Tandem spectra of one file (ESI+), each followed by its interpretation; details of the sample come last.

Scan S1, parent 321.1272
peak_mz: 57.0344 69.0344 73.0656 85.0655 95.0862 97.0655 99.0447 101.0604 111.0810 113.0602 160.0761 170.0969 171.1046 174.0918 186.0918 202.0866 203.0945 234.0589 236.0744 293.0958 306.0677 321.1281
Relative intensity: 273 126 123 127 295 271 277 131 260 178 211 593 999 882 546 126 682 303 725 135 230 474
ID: Mass differences fit C2H4 to 293.0958. Ranked ion formulas (unconfirmed): C16H21N2O3S+ 0.72. Top candidate: [M+H]+ of C16H20N2O3S. Assuming C16H21N2O3S+: peaks explained: 293.0958 C14H17N2O3S+, 236.0744 C12H14NO2S+, 234.0589 C12H12NO2S+, 202.0866 C12H12NO2+, 186.0918 C12H12NO+, 160.0761 C10H10NO+, 113.0602 C6H9O2+, 111.0810 C7H11O+, 101.0604 C5H9O2+, 99.0447 C5H7O2+, 97.0655 C6H9O+, 95.0862 C7H11+, 85.0655 C5H9O+, 73.0656 C4H9O+, 69.0344 C4H5O+, 57.0344 C3H5O+. tR 15.9 min.

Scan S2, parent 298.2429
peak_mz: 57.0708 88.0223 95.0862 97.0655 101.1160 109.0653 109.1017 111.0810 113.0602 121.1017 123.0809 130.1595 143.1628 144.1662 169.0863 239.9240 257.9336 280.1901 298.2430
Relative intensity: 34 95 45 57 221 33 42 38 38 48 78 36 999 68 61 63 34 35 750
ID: Small ions: 97.0655 C6H9O+. tR 15.9 min.

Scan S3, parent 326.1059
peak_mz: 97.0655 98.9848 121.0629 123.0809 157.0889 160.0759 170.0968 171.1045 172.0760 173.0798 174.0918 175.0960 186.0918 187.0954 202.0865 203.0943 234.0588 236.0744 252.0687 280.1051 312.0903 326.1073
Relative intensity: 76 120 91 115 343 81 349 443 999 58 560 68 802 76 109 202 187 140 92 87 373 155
annotation: [C6H9O+] - - [C8H11O+] [C11H11N+•] [C10H10NO+] - - [C11H10NO+] - - - [C12H12NO+] - [C12H12NO2+] [C12H13NO2+•] [C12H12NO2S+] [C12H14NO2S+] - - [C14H18NO5S+] [precursor]
ID: Ion C15H20NO5S+, likely [M+H]+ of C15H19NO5S; structure open. (p = 0.75). tR 16.0 min.
Possible structures for C15H19NO5S [M+H]+ (probability): CN(C)c1cccc2c(S(=O)(=O)OCC(O)CO)cccc12 (in silico): 0.13 | none of these: 0.87

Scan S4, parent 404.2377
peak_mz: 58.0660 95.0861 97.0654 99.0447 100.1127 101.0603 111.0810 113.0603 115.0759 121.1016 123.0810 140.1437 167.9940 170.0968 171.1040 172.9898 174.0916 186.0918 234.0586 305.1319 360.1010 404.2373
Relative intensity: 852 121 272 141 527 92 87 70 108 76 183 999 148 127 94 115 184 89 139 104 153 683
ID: Small ions: 140.1437 C9H18N+, 123.0810 C8H11O+, 121.1016 C9H13+, 115.0759 C6H11O2+, 113.0603 C6H9O2+, 111.0810 C7H11O+, 101.0603 C5H9O2+, 100.1127 C6H14N+, 99.0447 C5H7O2+, 97.0654 C6H9O+, 95.0861 C7H11+, 58.0660 C3H8N+. tR 16.0 min.

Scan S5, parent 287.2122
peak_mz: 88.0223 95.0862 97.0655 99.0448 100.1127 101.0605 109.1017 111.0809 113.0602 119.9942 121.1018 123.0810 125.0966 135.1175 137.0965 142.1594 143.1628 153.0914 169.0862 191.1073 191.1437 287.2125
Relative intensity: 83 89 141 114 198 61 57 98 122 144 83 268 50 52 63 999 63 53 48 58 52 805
annotation: - [C7H11+] [C6H9O+] - [C6H14N+] - [C8H13+] [C7H11O+] - - [C9H13+] [C8H11O+] [C8H13O+] [C10H15+] [C9H13O+] [C9H20N+] - - - - [C13H19O+] [precursor]
ID: Ion C18H27N2O+, likely [M+H]+ of C18H26N2O; structure open. (p = 0.76). tR 15.9 min.
Possible structures for C18H26N2O [M+H]+ (probability): 2-(dibutylamino)-1-(1H-indol-3-yl)ethanone, CCCCN(CCCC)CC(=O)c1c[nH]c2ccccc12: 0.12 | none of these: 0.88

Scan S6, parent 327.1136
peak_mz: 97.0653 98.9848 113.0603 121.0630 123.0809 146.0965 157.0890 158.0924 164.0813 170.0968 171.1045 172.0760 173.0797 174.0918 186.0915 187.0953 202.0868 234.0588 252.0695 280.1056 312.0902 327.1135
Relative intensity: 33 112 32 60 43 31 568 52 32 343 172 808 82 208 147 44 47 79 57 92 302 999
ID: Small ions: 123.0809 C8H11O+. Ranked ion formulas (unconfirmed): C21H15N2O2+ 0.60. Top candidate: [M+H]+ of C21H14N2O2. tR 15.9 min.

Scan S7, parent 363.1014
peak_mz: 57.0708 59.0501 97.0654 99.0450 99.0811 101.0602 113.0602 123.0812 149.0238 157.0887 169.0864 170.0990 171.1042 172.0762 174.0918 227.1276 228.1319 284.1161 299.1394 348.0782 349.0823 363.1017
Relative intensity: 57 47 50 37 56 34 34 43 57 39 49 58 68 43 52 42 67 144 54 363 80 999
annotation: [C4H9+] [C3H7O+] [C6H9O+] [C5H7O2+] [C6H11O+] [C5H9O2+] [C6H9O2+] [C8H11O+] [C8H5O3+] [C11H11N+•] [C9H13O3+] - - [C11H10NO+] - - - [C16H16N2O3+•] [C17H19N2O3+] [C16H16N2O5S+•] - [precursor]
ID: Tentative composition C17H19N2O5S+. A better scan would help confirm this. (p = 0.70). tR 15.9 min.

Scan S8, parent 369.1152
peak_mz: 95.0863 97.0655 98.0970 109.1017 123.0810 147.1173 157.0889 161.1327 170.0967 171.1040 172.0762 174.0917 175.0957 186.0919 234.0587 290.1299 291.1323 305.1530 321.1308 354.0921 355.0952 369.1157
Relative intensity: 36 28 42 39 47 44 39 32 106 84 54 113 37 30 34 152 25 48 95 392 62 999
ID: Small ions: 161.1327 C12H17+, 147.1173 C11H15+, 123.0810 C8H11O+, 109.1017 C8H13+, 98.0970 C6H12N+, 97.0655 C6H9O+, 95.0863 C7H11+. Ranked ion formulas (unconfirmed): C13H25N2O6S2+ 0.11. tR 15.9 min.

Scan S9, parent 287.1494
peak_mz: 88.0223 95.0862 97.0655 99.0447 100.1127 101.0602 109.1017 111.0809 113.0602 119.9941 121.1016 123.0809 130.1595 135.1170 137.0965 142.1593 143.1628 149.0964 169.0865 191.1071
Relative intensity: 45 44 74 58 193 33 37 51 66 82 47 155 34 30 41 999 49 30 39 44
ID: The ion is C14H23O6+. This ion alone may not settle the call. Much of the strong signal is not assigned to this ion. tR 15.9 min.

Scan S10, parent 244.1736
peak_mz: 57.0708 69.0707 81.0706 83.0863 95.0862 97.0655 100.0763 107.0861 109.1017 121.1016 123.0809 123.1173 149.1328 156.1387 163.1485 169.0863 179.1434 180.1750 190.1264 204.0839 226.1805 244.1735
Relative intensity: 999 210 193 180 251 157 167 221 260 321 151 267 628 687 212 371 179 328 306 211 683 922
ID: Small ions: 123.1173 C9H15+, 109.1017 C8H13+, 100.0763 C5H10NO+, 97.0655 C6H9O+, 95.0862 C7H11+, 83.0863 C6H11+, 81.0706 C6H9+, 69.0707 C5H9+, 57.0708 C4H9+. tR 15.9 min.

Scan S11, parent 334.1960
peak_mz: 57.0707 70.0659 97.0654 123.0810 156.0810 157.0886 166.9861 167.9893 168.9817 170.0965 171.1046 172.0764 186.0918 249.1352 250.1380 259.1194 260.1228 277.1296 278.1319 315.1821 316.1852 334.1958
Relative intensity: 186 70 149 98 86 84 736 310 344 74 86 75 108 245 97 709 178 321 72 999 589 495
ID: Small ions: 156.0810 C11H10N+, 123.0810 C8H11O+, 97.0654 C6H9O+, 70.0659 C4H8N+, 57.0707 C4H9+. tR 15.9 min.

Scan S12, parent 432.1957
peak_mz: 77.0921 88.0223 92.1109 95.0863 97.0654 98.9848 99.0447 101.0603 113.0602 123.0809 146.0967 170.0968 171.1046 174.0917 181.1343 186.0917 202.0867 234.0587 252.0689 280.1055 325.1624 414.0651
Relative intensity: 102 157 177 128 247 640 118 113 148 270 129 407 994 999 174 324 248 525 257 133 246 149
annotation: - [C3H6NS+] - [C7H11+] [C6H9O+] - [C5H7O2+] [C5H9O2+] [C6H9O2+] [C8H11O+] [C10H12N+] - - - [C10H17N2O+] [C12H12NO+] [C12H12NO2+] [C12H12NO2S+] - [C17H16N2S+•] - -
ID: Tentative composition C22H30N3O4S+. (p = 0.72). tR 15.9 min.

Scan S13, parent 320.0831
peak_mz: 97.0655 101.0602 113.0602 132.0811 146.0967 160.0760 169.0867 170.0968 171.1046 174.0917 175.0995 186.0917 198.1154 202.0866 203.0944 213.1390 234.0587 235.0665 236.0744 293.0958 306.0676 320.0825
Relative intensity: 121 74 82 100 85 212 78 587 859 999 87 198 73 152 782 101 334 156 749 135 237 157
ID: Small ions: 113.0602 C6H9O2+, 101.0602 C5H9O2+, 97.0655 C6H9O+. tR 16.0 min.

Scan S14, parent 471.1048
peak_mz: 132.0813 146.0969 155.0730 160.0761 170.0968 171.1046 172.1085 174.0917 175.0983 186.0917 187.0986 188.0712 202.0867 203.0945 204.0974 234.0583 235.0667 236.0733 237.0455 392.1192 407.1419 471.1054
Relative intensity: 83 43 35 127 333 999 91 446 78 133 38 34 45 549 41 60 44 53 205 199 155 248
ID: Small ions: 132.0813 C9H10N+. Ranked ion formulas (unconfirmed): C14H25N4O10P2+ 0.47. tR 15.9 min.

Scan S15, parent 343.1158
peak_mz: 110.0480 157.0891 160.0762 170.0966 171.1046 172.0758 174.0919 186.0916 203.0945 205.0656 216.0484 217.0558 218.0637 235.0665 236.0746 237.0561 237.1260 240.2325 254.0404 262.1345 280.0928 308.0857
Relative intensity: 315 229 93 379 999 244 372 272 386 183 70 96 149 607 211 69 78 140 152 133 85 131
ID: No annotation. tR 15.9 min.

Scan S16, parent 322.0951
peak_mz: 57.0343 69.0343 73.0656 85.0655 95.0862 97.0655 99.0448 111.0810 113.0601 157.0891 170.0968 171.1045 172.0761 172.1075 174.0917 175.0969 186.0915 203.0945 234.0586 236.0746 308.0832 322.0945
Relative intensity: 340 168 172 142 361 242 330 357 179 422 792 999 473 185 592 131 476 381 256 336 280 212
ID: Small ions: 113.0601 C6H9O2+, 111.0810 C7H11O+, 99.0448 C5H7O2+, 97.0655 C6H9O+, 95.0862 C7H11+, 85.0655 C5H9O+, 73.0656 C4H9O+, 69.0343 C4H5O+, 57.0343 C3H5O+. Ranked ion formulas (unconfirmed): C12H20NO7S+ 0.11. tR 15.9 min.

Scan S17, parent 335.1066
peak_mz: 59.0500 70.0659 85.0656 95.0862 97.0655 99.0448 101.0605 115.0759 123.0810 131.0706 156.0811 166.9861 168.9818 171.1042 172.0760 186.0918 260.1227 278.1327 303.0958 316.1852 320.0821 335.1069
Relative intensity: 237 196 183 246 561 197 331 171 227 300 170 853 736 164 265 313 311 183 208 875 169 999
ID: Small ions: 156.0811 C11H10N+, 123.0810 C8H11O+, 115.0759 C6H11O2+, 101.0605 C5H9O2+, 99.0448 C5H7O2+, 97.0655 C6H9O+, 95.0862 C7H11+, 85.0656 C5H9O+, 70.0659 C4H8N+, 59.0500 C3H7O+. tR 15.9 min.

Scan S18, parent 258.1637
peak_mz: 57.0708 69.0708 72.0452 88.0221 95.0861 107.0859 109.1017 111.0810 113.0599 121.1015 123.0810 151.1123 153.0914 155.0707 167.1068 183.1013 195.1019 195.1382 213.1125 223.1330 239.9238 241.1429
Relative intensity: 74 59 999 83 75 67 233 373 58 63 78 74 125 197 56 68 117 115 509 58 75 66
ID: Small ions: 151.1123 C10H15O+, 123.0810 C8H11O+, 121.1015 C9H13+, 111.0810 C7H11O+, 109.1017 C8H13+, 107.0859 C8H11+, 95.0861 C7H11+, 72.0452 C3H6NO+, 69.0708 C5H9+, 57.0708 C4H9+. tR 15.9 min.

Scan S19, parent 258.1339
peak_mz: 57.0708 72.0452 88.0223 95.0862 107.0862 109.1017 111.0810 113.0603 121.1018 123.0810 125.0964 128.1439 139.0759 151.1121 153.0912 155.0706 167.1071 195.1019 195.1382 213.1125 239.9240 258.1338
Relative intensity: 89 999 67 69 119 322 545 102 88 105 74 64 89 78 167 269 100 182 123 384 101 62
annotation: [C4H9+] [C3H6NO+] - [C7H11+] [C8H11+] [C8H13+] [C7H11O+] [C6H9O2+] [C9H13+] [C8H11O+] [C8H13O+] [C8H18N+] [C8H11O2+] [C10H15O+] [C9H13O2+] [C8H11O3+] [C10H15O2+] [C11H15O3+] - [C11H17O4+] - [precursor]
ID: Ion C12H20NO5+, likely [M+H]+ of C12H19NO5; structure open. (p = 0.71). tR 15.9 min.

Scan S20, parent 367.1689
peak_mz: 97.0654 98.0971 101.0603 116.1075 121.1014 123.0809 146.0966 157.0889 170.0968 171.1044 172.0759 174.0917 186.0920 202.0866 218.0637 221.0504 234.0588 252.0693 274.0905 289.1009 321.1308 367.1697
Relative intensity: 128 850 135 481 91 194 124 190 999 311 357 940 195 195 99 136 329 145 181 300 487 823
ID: Ranked ion formulas (unconfirmed): C18H27N2O4S+ 0.52. Top candidate: [M+H]+ of C18H26N2O4S. Assuming C18H27N2O4S+: peaks explained: 289.1009 C15H17N2O2S+, 274.0905 C15H16NO2S+, 252.0693 C12H14NO3S+, 234.0588 C12H12NO2S+, 218.0637 C12H12NOS+, 202.0866 C12H12NO2+, 186.0920 C12H12NO+, 172.0759 C11H10NO+, 146.0966 C10H12N+, 123.0809 C8H11O+, 121.1014 C9H13+, 116.1075 C6H14NO+, 101.0603 C5H9O2+, 98.0971 C6H12N+, 97.0654 C6H9O+. tR 15.9 min.

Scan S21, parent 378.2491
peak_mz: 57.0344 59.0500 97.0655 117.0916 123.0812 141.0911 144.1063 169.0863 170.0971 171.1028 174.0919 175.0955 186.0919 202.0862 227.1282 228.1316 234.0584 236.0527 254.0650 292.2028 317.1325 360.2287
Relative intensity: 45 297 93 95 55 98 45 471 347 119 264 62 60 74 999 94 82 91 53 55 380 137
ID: Tentative composition C18H36NO7+. Much of the strong signal is not assigned to this ion. tR 15.9 min.

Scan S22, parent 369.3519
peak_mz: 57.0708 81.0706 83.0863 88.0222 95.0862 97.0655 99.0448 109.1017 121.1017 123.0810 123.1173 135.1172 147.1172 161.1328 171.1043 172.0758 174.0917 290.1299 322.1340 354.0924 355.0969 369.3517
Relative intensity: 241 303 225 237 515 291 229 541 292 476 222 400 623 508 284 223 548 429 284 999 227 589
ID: Tentative composition C27H45+. tR 15.9 min.

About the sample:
Source given for the study: environmental samples
Sample: material: fracking fluid; method: amino acid targeted analysis
Dataset: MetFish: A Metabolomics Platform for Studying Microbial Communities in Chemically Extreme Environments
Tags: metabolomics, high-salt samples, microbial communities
